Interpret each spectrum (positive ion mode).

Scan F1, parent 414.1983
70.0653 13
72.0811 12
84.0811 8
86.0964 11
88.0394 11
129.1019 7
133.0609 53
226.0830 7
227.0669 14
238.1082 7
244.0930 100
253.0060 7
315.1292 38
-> Tentative composition C17H28N5O7+. This spectrum alone may not be enough to confirm it. Estimated probability 0.71. Eluted at 2.0 min.
Peaks: 70.0653 C4H8N+ | 72.0811 C4H10N+ | 84.0811 C5H10N+ | 86.0964 C5H12N+ | 88.0394 C3H6NO2+ | 129.1019 C6H13N2O+ | 133.0609 C4H9N2O3+ | 226.0830 C9H12N3O4+ | 227.0669 C9H11N2O5+ | 238.1082 C12H16NO4+ | 244.0930 C9H14N3O5+ | 315.1292 C12H19N4O6+ loss of C5H9NO

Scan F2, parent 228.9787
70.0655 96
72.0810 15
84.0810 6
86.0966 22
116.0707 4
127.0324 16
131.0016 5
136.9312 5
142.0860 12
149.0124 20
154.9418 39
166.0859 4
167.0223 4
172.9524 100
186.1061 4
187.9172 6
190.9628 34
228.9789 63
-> Reads as inorganic or metal-containing ion. Estimated probability 0.80. Eluted at 0.5 min.

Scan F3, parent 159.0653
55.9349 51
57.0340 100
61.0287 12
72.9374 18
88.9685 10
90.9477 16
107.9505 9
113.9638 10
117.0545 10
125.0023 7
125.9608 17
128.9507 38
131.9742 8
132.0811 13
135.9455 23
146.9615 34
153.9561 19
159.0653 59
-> Tentative composition C7H11O4+. Eluted at 1.1 min.

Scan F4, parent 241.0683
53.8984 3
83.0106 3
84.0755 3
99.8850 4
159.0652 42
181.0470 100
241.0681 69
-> Tentatively triacetin, CC(=O)OCC(COC(C)=O)OC(C)=O (C9H14O6, [M+Na]+). Estimated probability 0.69. Eluted at 1.0 min.
Peaks: 159.0652 C7H11O4+ loss of C2H3NaO2 | 181.0470 C7H10NaO4+ loss of C2H4O2 | 241.0681 C9H14NaO6+ (precursor)
Structure candidates for C9H14O6 [M+Na]+, most likely first: triacetin, CC(=O)OCC(COC(C)=O)OC(C)=O, p=0.69 | not listed, p=0.31

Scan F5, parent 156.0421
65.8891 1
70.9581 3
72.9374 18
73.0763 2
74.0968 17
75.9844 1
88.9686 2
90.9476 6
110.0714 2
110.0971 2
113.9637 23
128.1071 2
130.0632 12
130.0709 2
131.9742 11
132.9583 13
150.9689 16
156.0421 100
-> Unknown. Eluted at 1.7 min.

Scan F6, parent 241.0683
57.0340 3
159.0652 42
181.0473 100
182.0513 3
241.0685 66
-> Tentatively triacetin, CC(=O)OCC(COC(C)=O)OC(C)=O (C9H14O6, [M+Na]+). Estimated probability 0.69. Eluted at 1.5 min.
Peaks: 159.0652 C7H11O4+ loss of C2H3NaO2 | 181.0473 C7H10NaO4+ loss of C2H4O2 | 241.0685 C9H14NaO6+ (precursor)
Structure candidates for C9H14O6 [M+Na]+, most likely first: triacetin, CC(=O)OCC(COC(C)=O)OC(C)=O, p=0.69 | not listed, p=0.31

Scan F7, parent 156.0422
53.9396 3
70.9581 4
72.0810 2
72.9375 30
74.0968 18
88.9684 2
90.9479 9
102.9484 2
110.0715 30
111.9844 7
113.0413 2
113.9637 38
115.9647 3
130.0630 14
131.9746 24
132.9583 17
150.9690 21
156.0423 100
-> Reads as inorganic or metal-containing ion. This scan alone may not settle the call. Estimated probability 0.78. Eluted at 0.7 min.

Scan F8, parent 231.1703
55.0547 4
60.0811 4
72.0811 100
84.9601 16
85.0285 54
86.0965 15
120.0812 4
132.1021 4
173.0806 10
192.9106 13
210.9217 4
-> Likely formula C11H22N2O3 ([M+H]+, ion C11H23N2O3+). Class: Carboxylic acids and derivatives. Estimated probability 0.97. Eluted at 0.8 min.
Peaks: 55.0547 C4H7+ | 72.0811 C4H10N+ | 85.0285 C4H5O2+ | 86.0965 C5H12N+ | 132.1021 C6H14NO2+ loss of C5H9NO
Structure candidates for C11H22N2O3 [M+H]+, most likely first: Valylleucine, CC(C)CC(NC(=O)C(N)C(C)C)C(=O)O, p=0.18 | ValylIsoleucine, CCC(C)C(NC(=O)C(N)C(C)C)C(=O)O, p=0.08 | not listed, p=0.74

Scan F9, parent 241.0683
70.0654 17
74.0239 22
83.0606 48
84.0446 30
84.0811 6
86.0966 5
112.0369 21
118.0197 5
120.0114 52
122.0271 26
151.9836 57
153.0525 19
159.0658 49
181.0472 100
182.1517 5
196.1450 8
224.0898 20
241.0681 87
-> Precursor loses C2H4O2 to 181.0472. By mass alone: 84.0446 C4H6NO+, 83.0606 C4H7N2+, 74.0239 C2H4NO2+, 70.0654 C4H8N+. Commonly read as 84.0446 (glutamate or glutamine fragment), 70.0654 (proline immonium), though other structures fit. Eluted at 0.5 min.

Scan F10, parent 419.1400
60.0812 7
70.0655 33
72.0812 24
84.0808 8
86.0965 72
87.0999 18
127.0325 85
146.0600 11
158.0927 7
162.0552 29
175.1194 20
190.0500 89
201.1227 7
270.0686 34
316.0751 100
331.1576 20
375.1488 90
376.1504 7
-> By mass alone: 158.0927 C6H12N3O2+, 86.0965 C5H12N+, 84.0808 C5H10N+, 72.0812 C4H10N+, 70.0655 C4H8N+, 60.0812 C3H10N+. Commonly read as 86.0965 (leucine or isoleucine immonium), 70.0655 (proline immonium), though other structures fit. Eluted at 0.5 min.

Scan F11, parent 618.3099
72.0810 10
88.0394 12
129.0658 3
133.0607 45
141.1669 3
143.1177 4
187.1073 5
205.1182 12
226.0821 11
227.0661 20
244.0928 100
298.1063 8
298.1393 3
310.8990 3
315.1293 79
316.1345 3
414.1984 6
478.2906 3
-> Likely formula C25H43N7O11 ([M+H]+, ion C25H44N7O11+). Estimated probability 0.90. Eluted at 1.9 min.
Peaks: 72.0810 C4H10N+ | 88.0394 C3H6NO2+ | 133.0607 C4H9N2O3+ | 143.1177 C7H15N2O+ | 187.1073 C8H15N2O3+ | 205.1182 C8H17N2O4+ | 226.0821 C9H12N3O4+ | 227.0661 C9H11N2O5+ | 244.0928 C9H14N3O5+
Structure candidates for C25H43N7O11 [M+H]+, most likely first: CC(NC(=O)C(CCC(N)=O)NC(=O)C(N)CC(=O)O)C(=O)NC(C(=O)NC(CO)C(=O)NC(C(=O)O)C(C)C)C(C)C (in silico), p=0.15 | not listed, p=0.85

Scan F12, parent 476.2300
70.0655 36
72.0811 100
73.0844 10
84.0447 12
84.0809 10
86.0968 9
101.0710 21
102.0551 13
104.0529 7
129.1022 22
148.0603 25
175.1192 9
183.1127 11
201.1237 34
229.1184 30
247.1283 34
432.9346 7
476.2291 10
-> By mass alone: 129.1022 C6H13N2O+, 102.0551 C4H8NO2+, 101.0710 C4H9N2O+, 86.0968 C5H12N+, 84.0809 C5H10N+, 84.0447 C4H6NO+, 72.0811 C4H10N+, 70.0655 C4H8N+. Commonly read as 70.0655 (proline immonium), though other structures fit. Eluted at 0.5 min.

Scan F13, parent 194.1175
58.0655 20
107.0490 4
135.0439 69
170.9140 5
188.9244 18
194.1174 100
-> [M]+ of C11H16NO2; a weak lead is (4-carboxyphenyl)methyl-trimethylazanium, C[N+](C)(C)Cc1ccc(C(=O)O)cc1 or something close to it. Estimated probability 0.52. Eluted at 0.9 min.
Peaks: 58.0655 C3H8N+ | 107.0490 C7H7O+ loss of C4H9NO | 135.0439 C8H7O2+ loss of C3H9N | 194.1174 C11H16NO2+ (precursor)
Structure candidates for C11H16NO2 [M]+, most likely first: (4-carboxyphenyl)methyl-trimethylazanium, C[N+](C)(C)Cc1ccc(C(=O)O)cc1, p=0.43 | (3-carboxyphenyl)methyl-trimethylazanium, C[N+](C)(C)Cc1cccc(C(=O)O)c1, p=0.03 | not listed, p=0.54

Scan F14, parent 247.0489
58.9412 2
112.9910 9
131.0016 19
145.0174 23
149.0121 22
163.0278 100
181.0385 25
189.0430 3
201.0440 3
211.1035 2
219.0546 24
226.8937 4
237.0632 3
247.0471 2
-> Reads as metal adduct ion. Estimated probability 0.93. Eluted at 1.1 min.

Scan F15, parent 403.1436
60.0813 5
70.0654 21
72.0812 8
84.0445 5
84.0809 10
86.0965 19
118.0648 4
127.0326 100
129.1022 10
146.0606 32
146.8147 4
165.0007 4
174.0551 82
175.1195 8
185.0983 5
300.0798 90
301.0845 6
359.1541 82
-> Candidate ion formulas, none certain: C19H23N4O4S+, score 0.69. If right, neutral C19H22N4O4S, [M+H]+. If C19H23N4O4S+: fragment formulas: 359.1541 C18H23N4O2S+, 300.0798 C15H14N3O2S+, 175.1195 C6H15N4O2+, 174.0551 C10H8NO2+, 165.0007 C8H5O2S+, 146.0606 C9H8NO+, 129.1022 C6H13N2O+, 127.0326 C5H7N2S+, 118.0648 C8H8N+, 86.0965 C5H12N+, 84.0809 C5H10N+, 84.0445 C4H6NO+, 72.0812 C4H10N+, 70.0654 C4H8N+, 60.0813 C3H10N+. Precursor loses CO2 to 359.1541. Eluted at 0.5 min.

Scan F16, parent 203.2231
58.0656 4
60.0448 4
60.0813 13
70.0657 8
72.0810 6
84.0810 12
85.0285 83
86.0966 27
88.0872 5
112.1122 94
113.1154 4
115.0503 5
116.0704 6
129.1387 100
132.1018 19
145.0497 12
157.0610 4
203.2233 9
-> Spermine, NCCCNCCCCNCCCN; C10H26N4, [M+H]+. No standard was run. Some main peaks are unassigned, so the spectrum may be mixed. Eluted at 0.5 min.

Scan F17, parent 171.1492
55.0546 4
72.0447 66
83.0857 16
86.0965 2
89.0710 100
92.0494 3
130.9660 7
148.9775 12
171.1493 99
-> Likely formula C9H18N2O ([M+H]+, ion C9H19N2O+). Estimated probability 0.90. Eluted at 1.2 min.
Peaks: 72.0447 C3H6NO+ loss of C6H13N | 83.0857 C6H11+ loss of C3H8N2O | 89.0710 C3H9N2O+ loss of C6H10 | 171.1493 C9H19N2O+ (precursor)
Structure candidates for C9H18N2O [M+H]+, most likely first: 3-Cyclohexyl-1,1-dimethylurea, CN(C)C(=O)NC1CCCCC1, p=0.28 | not listed, p=0.72

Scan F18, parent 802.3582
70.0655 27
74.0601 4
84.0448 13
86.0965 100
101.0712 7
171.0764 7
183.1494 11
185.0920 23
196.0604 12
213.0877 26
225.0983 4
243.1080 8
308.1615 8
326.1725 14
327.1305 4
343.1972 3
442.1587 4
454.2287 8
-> Likely formula C32H51N9O15 ([M+H]+, ion C32H52N9O15+). Estimated probability 0.76. Eluted at 0.6 min.
Peaks: 70.0655 C4H8N+ | 84.0448 C4H6NO+ | 86.0965 C5H12N+ | 101.0712 C4H9N2O+ | 171.0764 C7H11N2O3+ | 183.1494 C10H19N2O+ | 185.0920 C8H13N2O3+ | 196.0604 C9H10NO4+
Structure candidates for C32H51N9O15 [M+H]+, most likely first: CCC(C)C(NC(=O)C1CCCN1C(=O)C(N)CC(=O)O)C(=O)NC(CCC(N)=O)C(=O)NC(CC(N)=O)C(=O)NC(C(=O)NC(CC(=O)O)C(=O)O)C(C)O (in silico), p=0.17 | not listed, p=0.83

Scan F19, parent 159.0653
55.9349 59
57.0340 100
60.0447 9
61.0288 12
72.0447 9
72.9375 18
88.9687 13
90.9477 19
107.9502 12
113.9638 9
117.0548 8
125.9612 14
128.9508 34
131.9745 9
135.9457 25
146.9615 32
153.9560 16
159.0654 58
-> Tentative composition C7H11O4+. Eluted at 0.6 min.

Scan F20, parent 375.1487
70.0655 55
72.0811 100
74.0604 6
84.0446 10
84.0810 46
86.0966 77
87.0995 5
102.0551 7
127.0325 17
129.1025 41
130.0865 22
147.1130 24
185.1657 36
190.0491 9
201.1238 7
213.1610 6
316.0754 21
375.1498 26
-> Candidate ion formulas, none certain: C18H23N4O3S+, score 0.61. If right, neutral C18H22N4O3S, [M+H]+. If C18H23N4O3S+: main product ions: 316.0754 C15H14N3O3S+, 201.1238 C9H17N2O3+, 190.0491 C10H8NO3+, 147.1130 C6H15N2O2+, 130.0865 C6H12NO2+, 129.1025 C6H13N2O+, 127.0325 C5H7N2S+, 102.0551 C4H8NO2+, 86.0966 C5H12N+, 84.0810 C5H10N+, 84.0446 C4H6NO+, 74.0604 C3H8NO+, 72.0811 C4H10N+, 70.0655 C4H8N+. Precursor loses C3H9N to 316.0754. Eluted at 0.5 min.

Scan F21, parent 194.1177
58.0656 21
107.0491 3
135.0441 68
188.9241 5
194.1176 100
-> Tentatively (4-carboxyphenyl)methyl-trimethylazanium, C[N+](C)(C)Cc1ccc(C(=O)O)cc1 (C11H16NO2, [M]+). Estimated probability 0.58. Eluted at 1.9 min.
Peaks: 58.0656 C3H8N+ | 107.0491 C7H7O+ loss of C4H9NO | 135.0441 C8H7O2+ loss of C3H9N | 194.1176 C11H16NO2+ (precursor)
Structure candidates for C11H16NO2 [M]+, most likely first: (4-carboxyphenyl)methyl-trimethylazanium, C[N+](C)(C)Cc1ccc(C(=O)O)cc1, p=0.58 | (3-carboxyphenyl)methyl-trimethylazanium, C[N+](C)(C)Cc1cccc(C(=O)O)c1, p=0.06 | not listed, p=0.36

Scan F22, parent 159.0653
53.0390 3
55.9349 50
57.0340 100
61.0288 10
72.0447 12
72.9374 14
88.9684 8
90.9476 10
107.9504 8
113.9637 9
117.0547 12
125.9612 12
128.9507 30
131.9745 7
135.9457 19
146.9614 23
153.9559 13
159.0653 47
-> Tentative composition C7H11O4+. Eluted at 1.6 min.

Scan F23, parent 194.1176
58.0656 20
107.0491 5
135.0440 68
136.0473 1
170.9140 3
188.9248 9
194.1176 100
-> Tentatively (4-carboxyphenyl)methyl-trimethylazanium, C[N+](C)(C)Cc1ccc(C(=O)O)cc1 (C11H16NO2, [M]+). Estimated probability 0.57. Eluted at 1.4 min.
Peaks: 58.0656 C3H8N+ | 107.0491 C7H7O+ loss of C4H9NO | 135.0440 C8H7O2+ loss of C3H9N | 194.1176 C11H16NO2+ (precursor)
Structure candidates for C11H16NO2 [M]+, most likely first: (4-carboxyphenyl)methyl-trimethylazanium, C[N+](C)(C)Cc1ccc(C(=O)O)cc1, p=0.57 | (3-carboxyphenyl)methyl-trimethylazanium, C[N+](C)(C)Cc1cccc(C(=O)O)c1, p=0.06 | not listed, p=0.37

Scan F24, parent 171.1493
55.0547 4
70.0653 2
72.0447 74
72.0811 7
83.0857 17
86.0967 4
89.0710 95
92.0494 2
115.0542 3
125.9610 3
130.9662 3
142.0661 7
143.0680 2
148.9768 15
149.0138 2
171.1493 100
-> Likely formula C9H18N2O ([M+H]+, ion C9H19N2O+). Estimated probability 0.89. Eluted at 0.7 min.
Peaks: 72.0447 C3H6NO+ loss of C6H13N | 72.0811 C4H10N+ loss of C5H9NO | 83.0857 C6H11+ loss of C3H8N2O | 86.0967 C5H12N+ loss of C4H7NO | 89.0710 C3H9N2O+ loss of C6H10 | 171.1493 C9H19N2O+ (precursor)
Structure candidates for C9H18N2O [M+H]+, most likely first: 3-Cyclohexyl-1,1-dimethylurea, CN(C)C(=O)NC1CCCCC1, p=0.28 | not listed, p=0.72

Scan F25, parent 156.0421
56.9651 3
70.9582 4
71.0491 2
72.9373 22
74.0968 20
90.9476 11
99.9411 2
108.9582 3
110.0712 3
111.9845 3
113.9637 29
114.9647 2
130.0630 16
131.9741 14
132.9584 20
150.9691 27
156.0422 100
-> Reads as inorganic or metal-containing ion. This scan alone may not settle the call. Estimated probability 0.78. Eluted at 1.2 min.

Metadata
Source: Mus musculus
Mass spectrometer: Q Exactive
Material: ileum
Extract: methanol-water (1:1)
Method: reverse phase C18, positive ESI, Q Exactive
Dataset: ABX 3D Mouse Plates 1-16
Repository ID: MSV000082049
